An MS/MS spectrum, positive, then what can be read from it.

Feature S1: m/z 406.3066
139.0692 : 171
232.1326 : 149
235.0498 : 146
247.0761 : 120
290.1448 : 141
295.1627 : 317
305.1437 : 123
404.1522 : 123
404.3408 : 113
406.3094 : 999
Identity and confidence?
Tentative composition C26H41NNaO+. Another ion of the same compound would help confirm this. Much of the strong signal is not assigned to this ion. Retention time: 8.0 min.

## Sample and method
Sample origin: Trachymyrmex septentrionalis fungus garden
Acquired on: maXis
Material: fungus garden
Latitude and longitude as deposited: 34.58 N, 78.45 W
Extract: dichloromethane-methanol 2:1
Method: reverse phase C18, ESI positive, maXis Q-TOF
Data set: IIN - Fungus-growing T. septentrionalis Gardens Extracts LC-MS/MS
Tags: Trachymyrmex septentrionalis, Fungus-growing ants
